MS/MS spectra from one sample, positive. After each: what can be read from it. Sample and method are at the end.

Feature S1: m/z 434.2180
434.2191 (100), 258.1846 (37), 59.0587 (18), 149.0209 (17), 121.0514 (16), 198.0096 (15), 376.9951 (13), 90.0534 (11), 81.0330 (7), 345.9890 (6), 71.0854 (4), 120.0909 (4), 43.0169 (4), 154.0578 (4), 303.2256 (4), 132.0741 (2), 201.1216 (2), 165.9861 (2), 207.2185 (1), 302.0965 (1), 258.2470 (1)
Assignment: Tentatively dextrorphan O-glucuronide, CN1CCC23CCCCC2C1Cc1ccc(OC2OC(C(=O)O)C(O)C(O)C2O)cc13 or a related isomer (C23H31NO7, [M+H]+). Retention time: 10.5 min.

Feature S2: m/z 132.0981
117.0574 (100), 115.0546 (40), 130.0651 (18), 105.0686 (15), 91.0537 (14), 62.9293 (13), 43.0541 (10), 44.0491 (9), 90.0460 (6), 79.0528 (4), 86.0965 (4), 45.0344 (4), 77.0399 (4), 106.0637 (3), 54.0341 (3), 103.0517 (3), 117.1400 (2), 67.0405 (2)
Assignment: No annotation. Retention time: 8.3 min.

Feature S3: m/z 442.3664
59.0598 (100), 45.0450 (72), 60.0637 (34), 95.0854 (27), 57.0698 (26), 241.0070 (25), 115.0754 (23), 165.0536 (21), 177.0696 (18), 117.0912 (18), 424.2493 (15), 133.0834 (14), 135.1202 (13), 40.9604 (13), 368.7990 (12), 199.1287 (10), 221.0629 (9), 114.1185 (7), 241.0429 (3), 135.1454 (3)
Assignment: Small ions: 95.0854 C7H11+, 59.0598 C2H7N2+, 57.0698 C4H9+. Retention time: 8.5 min.

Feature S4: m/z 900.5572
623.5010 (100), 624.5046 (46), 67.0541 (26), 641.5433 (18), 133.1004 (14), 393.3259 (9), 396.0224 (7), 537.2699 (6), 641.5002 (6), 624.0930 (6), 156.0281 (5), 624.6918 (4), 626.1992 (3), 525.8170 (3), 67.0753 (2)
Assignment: Ion formula probably C47H83NO13P+. Confidence 0.53. Retention time: 6.9 min.
Fragment ions: 156.0281 C6H6NO4+; 133.1004 C10H13+; 67.0541 C5H7+

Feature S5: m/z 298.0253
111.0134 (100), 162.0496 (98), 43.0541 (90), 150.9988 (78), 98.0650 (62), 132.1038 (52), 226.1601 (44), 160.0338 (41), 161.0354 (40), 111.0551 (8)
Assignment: Small ions: 111.0551 C5H7N2O+, 43.0541 C3H7+. Retention time: 9.5 min.

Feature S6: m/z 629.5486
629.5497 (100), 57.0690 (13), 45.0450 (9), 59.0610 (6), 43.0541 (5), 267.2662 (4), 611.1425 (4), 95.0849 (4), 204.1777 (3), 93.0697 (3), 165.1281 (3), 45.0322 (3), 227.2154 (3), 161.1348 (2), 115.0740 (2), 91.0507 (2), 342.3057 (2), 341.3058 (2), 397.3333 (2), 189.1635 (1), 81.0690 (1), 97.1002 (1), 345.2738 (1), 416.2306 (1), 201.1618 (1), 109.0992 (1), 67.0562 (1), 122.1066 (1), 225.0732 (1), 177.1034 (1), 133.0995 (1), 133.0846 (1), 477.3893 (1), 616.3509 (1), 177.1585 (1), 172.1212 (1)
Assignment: Tentative formulas, best first: C36H73N2O6+, score 0.15. Small ions: 165.1281 C11H17O+, 97.1002 C7H13+, 95.0849 C7H11+, 93.0697 C7H9+, 59.0610 C2H7N2+, 57.0690 C4H9+, 45.0322 C2H5O+, 43.0541 C3H7+. Retention time: 7.0 min.

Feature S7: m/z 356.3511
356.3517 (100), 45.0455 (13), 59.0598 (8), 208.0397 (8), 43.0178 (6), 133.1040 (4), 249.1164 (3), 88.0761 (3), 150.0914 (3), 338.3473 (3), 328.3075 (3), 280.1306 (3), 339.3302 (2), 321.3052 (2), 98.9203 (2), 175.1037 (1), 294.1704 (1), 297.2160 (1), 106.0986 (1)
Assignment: Small ions: 88.0761 C4H10NO+, 59.0598 C2H7N2+, 43.0178 C2H3O+. Retention time: 7.1 min.

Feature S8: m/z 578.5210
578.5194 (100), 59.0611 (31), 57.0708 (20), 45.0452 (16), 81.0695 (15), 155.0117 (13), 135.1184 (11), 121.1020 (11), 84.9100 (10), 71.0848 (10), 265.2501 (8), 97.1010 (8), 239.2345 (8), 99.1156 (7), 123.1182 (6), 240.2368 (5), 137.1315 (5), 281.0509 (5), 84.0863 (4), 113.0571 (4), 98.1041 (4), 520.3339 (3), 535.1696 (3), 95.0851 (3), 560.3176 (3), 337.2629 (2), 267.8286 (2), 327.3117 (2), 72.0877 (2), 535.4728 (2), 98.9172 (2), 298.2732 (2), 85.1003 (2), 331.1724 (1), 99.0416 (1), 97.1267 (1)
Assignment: Small ions: 121.1020 C9H13+, 99.1156 C7H15+, 97.1010 C7H13+, 95.0851 C7H11+, 85.1003 C6H13+, 81.0695 C6H9+, 71.0848 C5H11+, 59.0611 C2H7N2+, 57.0708 C4H9+. Retention time: 7.0 min.

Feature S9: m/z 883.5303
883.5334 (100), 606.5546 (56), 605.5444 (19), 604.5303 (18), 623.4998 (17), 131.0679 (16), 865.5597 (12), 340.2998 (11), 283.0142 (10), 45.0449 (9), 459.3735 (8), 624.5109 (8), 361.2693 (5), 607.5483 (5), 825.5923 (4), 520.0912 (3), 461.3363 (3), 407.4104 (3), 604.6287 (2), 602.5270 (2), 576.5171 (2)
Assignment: C45H81NaO13P+; most likely C45H81O13P as [M+Na]+. No structure assigned. Confidence 0.79. Retention time: 7.0 min.
Fragment ions: 883.5334 C45H81NaO13P+ (precursor); 361.2693 C21H38NaO3+

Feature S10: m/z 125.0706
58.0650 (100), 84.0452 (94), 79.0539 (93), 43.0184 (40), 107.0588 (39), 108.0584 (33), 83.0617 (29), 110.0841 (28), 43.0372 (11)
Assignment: Ion formula probably C6H9N2O+. Retention time: 7.1 min.

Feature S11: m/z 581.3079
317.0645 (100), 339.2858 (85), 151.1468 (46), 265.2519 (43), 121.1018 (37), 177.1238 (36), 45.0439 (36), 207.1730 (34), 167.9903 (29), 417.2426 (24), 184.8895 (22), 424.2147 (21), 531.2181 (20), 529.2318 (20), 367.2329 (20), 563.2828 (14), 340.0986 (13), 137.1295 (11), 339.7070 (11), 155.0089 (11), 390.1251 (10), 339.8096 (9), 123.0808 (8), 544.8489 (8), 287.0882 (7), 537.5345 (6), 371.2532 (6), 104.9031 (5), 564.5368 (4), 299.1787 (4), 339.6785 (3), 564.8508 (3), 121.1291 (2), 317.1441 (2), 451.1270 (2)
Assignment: Ion formula probably C27H50O11P+. Retention time: 8.5 min.

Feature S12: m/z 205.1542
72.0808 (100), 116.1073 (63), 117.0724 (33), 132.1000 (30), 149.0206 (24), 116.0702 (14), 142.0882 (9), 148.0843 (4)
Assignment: C9H21N2O3+; most likely C9H20N2O3 as [M+H]+. No structure assigned. Confidence 0.78. Retention time: 7.5 min.
Fragment ions: 116.1073 C6H14NO+ loss of C3H7NO2; 116.0702 C5H10NO2+ loss of C4H11NO; 72.0808 C4H10N+ loss of C5H11NO3

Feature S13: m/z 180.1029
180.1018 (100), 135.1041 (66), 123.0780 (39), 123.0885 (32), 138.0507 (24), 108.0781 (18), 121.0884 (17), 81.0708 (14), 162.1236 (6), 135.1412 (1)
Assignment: Ion formula probably C10H14NO2+. Retention time: 7.1 min.

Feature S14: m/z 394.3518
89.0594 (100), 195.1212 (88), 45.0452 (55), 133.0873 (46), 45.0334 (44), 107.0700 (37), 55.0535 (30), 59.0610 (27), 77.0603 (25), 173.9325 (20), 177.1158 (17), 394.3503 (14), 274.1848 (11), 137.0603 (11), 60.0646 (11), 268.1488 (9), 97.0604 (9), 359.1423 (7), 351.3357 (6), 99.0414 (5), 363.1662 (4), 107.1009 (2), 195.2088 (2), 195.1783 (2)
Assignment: Ion formula probably C21H48NO5+. This spectrum alone may not be enough to confirm it. Confidence 0.59. Retention time: 7.0 min.
Fragment ions: 394.3503 C21H48NO5+ (precursor); 195.1212 C8H19O5+ loss of C13H29N; 107.0700 C4H11O3+; 77.0603 C3H9O2+; 55.0535 C4H7+; 45.0334 C2H5O+

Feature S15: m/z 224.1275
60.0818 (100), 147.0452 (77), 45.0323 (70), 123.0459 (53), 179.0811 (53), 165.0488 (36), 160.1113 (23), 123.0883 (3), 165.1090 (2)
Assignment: The ion is C12H18NO3+. Retention time: 7.1 min.

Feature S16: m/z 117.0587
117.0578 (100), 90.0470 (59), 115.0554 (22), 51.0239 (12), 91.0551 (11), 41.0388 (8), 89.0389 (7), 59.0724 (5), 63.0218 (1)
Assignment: Losses from the precursor: HCN to 90.0470. Small ions: 89.0389 C7H5+, 51.0239 C4H3+. Retention time: 8.3 min.

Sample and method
Source: Homo sapiens
Instrument: 6545 Q-TOF LC/MS
Study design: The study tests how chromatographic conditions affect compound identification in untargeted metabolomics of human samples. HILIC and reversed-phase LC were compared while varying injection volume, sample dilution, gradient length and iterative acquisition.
Sample: dose: 2 uL injection
Study: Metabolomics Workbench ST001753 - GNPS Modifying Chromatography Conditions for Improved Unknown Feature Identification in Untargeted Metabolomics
